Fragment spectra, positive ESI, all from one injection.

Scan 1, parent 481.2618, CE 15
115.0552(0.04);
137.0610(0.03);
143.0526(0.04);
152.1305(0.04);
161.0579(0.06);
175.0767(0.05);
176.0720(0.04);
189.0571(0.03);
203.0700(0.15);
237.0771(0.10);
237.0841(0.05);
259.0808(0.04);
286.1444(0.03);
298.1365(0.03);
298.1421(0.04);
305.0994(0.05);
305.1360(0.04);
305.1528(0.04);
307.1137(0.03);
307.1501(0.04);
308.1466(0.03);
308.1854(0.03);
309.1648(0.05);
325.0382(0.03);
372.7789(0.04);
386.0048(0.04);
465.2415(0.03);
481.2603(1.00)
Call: Ion formula C20H42NaO11+; adduct and structure open. This ion alone may not settle the call. tR 150 s.

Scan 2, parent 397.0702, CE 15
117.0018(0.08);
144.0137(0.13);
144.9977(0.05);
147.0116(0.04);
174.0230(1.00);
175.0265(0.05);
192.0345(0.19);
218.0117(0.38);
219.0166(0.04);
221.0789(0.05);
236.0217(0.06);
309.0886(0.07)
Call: Candidate ion formulas, none certain: C16H17N2O8S+ (score 0.35, explains 96%). tR 142 s.

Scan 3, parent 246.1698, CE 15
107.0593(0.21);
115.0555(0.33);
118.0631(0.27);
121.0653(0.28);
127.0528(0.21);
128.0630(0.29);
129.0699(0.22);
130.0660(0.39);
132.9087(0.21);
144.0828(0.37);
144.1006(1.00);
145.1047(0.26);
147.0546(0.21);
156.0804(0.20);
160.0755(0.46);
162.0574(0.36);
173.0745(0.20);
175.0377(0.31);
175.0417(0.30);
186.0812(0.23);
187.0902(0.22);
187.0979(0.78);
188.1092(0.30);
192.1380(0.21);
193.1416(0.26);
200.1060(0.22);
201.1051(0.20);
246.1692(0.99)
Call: Tentative composition C12H24NO4+. A better scan would help confirm this. Some main peaks are unassigned, so the spectrum may be mixed. tR 130 s.

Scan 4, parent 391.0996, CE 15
108.0448(0.05);
117.0346(0.19) C8H5O+;
145.0291(0.09) C9H5O2+;
150.0270(0.05);
177.0556(0.22) C10H9O3+;
179.0284(0.05);
184.0963(0.04);
197.0456(0.05) C9H9O5+ (loss of C8H11NaO4);
199.0874(0.05);
199.1454(0.04);
207.0995(0.04) C10H16NaO3+ (loss of C7H4O6);
215.0031(0.05);
215.0530(0.30) C7H12NaO6+ (loss of C10H8O3);
217.0970(0.09);
217.1035(0.07);
217.1313(0.04);
218.0968(0.04);
219.1018(0.16) C13H15O3+ (loss of C4H5NaO6);
229.1073(0.05) C11H17O5+ (loss of C6H3NaO4);
232.0703(0.04);
240.0849(0.04);
269.9557(0.04);
297.0665(0.04);
316.9772(0.04);
331.9696(0.04);
351.6633(0.04);
373.0884(0.05) C17H18NaO8+ (loss of H2O);
391.1006(1.00) C17H20NaO9+ precursor
Call: [M+Na]+ of C17H20O9; a weak lead is 3-O-Feruloylquinic acid, COc1cc(C=CC(=O)OC2CC(O)(C(=O)O)CC(O)C2O)ccc1O or something close to it. Confidence 0.69. tR 146 s.
Ranked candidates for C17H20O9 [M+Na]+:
3-O-Feruloylquinic acid, COc1cc(C=CC(=O)OC2CC(O)(C(=O)O)CC(O)C2O)ccc1O: 0.25
COc1ccc(C=CC(=O)OC2CC(O)(C(=O)O)CC(O)C2O)cc1O: 0.07
O=C(C=Cc1ccc(CO)c(O)c1)OC1CC(O)(C(=O)O)CC(O)C1O: 0.04
something else: 0.64

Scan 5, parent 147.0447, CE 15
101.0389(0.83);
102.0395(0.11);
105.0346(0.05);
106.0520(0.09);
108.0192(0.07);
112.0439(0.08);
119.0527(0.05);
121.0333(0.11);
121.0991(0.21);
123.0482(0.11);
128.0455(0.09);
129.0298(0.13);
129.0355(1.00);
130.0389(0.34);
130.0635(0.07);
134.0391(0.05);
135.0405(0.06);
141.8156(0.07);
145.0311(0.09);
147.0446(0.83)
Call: Ion formula C9H7O2+; adduct and structure open. A better scan would help confirm this. tR 146 s.

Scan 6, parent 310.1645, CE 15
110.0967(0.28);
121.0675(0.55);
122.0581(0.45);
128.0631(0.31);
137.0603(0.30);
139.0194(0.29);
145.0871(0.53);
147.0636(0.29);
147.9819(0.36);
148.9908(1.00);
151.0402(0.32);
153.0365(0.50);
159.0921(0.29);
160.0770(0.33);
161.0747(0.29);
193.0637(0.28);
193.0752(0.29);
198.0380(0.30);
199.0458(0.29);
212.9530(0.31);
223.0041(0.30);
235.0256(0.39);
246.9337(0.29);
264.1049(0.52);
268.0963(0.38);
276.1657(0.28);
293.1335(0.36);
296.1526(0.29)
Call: Ion formula C16H24NO5+; adduct and structure open. A better scan would help confirm this. Some main peaks are unassigned, so the spectrum may be mixed. tR 133 s.

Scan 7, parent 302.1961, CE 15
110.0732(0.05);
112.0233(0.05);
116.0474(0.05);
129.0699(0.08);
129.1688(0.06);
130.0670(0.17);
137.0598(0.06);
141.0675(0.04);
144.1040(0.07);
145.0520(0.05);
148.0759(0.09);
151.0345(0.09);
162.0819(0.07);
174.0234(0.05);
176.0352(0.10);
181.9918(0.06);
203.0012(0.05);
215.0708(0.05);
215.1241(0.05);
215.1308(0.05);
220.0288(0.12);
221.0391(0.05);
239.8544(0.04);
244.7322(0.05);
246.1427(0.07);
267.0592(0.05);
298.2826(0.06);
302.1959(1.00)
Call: By mass alone: 129.0699 C10H9+. tR 149 s.

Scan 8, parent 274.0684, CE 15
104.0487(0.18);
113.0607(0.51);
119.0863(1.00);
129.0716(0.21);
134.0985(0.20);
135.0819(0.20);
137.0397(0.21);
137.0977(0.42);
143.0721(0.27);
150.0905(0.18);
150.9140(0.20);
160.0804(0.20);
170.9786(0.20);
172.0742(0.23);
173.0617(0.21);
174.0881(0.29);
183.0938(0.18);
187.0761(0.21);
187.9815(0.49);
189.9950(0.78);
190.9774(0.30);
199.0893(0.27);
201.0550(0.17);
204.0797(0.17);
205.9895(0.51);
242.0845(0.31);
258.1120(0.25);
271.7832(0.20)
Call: By mass alone: 119.0863 C9H11+, 113.0607 C6H9O2+. tR 143 s.

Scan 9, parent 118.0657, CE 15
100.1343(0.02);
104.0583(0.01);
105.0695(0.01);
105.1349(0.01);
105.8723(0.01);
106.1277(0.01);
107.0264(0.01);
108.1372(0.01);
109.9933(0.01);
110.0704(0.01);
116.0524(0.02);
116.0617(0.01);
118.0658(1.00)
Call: Tentative composition C8H8N+. This ion alone may not settle the call. tR 141 s.

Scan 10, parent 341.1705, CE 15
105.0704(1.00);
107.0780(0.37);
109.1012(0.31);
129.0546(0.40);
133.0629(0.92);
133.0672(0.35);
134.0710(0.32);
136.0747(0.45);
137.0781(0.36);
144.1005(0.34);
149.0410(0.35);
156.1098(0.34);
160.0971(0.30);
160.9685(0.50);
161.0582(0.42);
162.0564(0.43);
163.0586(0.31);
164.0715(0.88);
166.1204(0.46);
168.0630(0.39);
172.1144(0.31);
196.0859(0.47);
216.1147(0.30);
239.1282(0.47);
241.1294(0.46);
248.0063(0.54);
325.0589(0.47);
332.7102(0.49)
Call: By mass alone: 109.1012 C8H13+, 105.0704 C8H9+. tR 139 s.

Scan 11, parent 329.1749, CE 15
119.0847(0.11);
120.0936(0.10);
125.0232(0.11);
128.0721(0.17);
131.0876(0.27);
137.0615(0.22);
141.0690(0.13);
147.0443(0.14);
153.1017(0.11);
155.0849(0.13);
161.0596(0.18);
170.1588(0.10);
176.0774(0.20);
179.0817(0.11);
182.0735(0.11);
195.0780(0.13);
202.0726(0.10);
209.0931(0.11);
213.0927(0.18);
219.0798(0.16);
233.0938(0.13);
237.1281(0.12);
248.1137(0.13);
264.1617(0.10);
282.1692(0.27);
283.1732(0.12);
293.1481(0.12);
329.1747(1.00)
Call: Tentative composition C20H25O4+. tR 153 s.

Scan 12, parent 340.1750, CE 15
105.0712(0.08) C8H9+;
106.0736(0.05);
107.0854(0.12) C8H11+;
109.0622(0.05);
115.0543(0.08) C9H7+;
119.0517(0.04);
120.0564(0.05);
133.0663(0.06) C9H9O+;
134.0627(0.09);
135.0438(0.05) C8H7O2+;
135.0820(0.10);
137.0602(0.28) C8H9O2+;
138.0913(0.04) C8H12NO+;
145.0659(0.04) C10H9O+ (loss of C7H17NO5);
146.0598(0.06) C9H8NO+ (loss of C8H18O5);
147.0945(0.09);
149.0469(0.04);
153.0926(0.06);
163.0741(0.09) C10H11O2+ (loss of C7H15NO4);
164.0706(1.00) C9H10NO2+ (loss of C8H16O4);
165.0745(0.14);
176.9581(0.05);
179.0699(0.05) C10H11O3+ (loss of C7H15NO3);
237.1136(0.08) C13H17O4+ (loss of C4H9NO2);
241.0269(0.05);
265.1079(0.06) C14H17O5+ (loss of C3H9NO);
322.0757(0.05);
340.1724(0.13) C17H26NO6+ precursor
Call: Ion C17H26NO6+, likely [M+H]+ of C17H25NO6; structure open. A better scan would help confirm this. Confidence 0.84. tR 133 s.
Ranked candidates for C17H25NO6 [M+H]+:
COc1cc(CCC(=O)OC(CC(=O)[O-])C[N+](C)(C)C)ccc1O (in silico): 0.12
something else: 0.88

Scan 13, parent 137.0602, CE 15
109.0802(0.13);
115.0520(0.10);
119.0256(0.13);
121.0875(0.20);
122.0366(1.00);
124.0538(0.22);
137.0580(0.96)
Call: Candidate ion formulas, none certain: C8H9O2+ (score 0.15, explains 34%). tR 136 s.

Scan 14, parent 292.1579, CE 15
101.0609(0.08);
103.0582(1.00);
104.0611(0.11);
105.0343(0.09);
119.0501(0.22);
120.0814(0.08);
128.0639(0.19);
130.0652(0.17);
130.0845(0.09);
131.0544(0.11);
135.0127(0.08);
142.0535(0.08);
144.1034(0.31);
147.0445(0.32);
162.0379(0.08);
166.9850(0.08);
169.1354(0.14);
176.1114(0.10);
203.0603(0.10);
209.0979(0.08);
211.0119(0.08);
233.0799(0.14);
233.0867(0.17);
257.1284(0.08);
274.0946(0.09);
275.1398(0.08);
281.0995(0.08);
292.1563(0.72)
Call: By mass alone: 144.1034 C7H14NO2+, 130.0652 C9H8N+, 120.0814 C8H10N+, 101.0609 C5H9O2+. Candidate ion formulas, none certain: C13H26NO4S+ (score 0.31, explains 57%). tR 147 s.

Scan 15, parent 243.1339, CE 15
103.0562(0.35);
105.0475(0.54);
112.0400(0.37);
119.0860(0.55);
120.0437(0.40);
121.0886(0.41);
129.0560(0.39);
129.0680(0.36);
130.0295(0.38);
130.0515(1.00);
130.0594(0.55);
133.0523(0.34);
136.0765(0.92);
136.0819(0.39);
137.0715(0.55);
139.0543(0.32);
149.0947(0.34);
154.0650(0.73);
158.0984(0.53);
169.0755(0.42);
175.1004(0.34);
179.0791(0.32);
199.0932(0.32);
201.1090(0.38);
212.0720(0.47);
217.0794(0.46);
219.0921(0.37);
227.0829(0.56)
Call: Ion formula C11H19N2O4+; adduct and structure open. A better scan would help confirm this. Some main peaks are unassigned, so the spectrum may be mixed. tR 139 s.

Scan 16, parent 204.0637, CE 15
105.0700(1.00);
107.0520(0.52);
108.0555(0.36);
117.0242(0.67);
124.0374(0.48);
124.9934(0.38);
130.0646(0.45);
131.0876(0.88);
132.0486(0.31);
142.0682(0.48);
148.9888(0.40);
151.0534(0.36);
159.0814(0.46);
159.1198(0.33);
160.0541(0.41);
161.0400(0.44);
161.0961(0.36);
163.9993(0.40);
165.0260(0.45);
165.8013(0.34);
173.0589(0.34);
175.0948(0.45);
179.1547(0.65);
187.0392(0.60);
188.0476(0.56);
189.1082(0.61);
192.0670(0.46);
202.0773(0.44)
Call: Precursor loses C2H2O3 to 130.0646. By mass alone: 105.0700 C8H9+. tR 150 s.

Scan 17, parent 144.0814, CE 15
107.0380(0.04);
115.0547(0.11) C9H7+ (loss of CH3N);
116.0514(0.08);
116.0586(0.06);
117.0581(1.00);
118.0428(0.08);
118.0658(0.39) C8H8N+ (loss of C2H2);
119.0493(0.17);
119.0637(0.05);
127.0610(0.04);
128.0499(0.24) C9H6N+ (loss of CH4);
128.0641(0.10);
129.0543(0.06);
142.0653(0.05);
144.0797(0.44) C10H10N+ precursor;
144.0840(0.15)
Call: Tentative composition C10H10N+. A better scan would help confirm this. Confidence 0.79. tR 131 s.

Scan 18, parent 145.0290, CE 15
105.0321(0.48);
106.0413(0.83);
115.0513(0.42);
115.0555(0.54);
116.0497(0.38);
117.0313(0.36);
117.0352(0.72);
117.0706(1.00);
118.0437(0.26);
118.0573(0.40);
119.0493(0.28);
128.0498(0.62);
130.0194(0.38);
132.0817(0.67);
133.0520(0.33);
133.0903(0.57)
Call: Tentative composition C9H5O2+. Possibly formed in the source. Some main peaks are unassigned, so the spectrum may be mixed. tR 141 s.

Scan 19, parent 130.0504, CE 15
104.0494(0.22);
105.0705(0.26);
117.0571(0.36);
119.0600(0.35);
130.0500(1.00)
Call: Tentative composition C5H8NO3+. Possibly formed in the source. tR 138 s.

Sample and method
MS platform: Waters SYNAPT G2-S
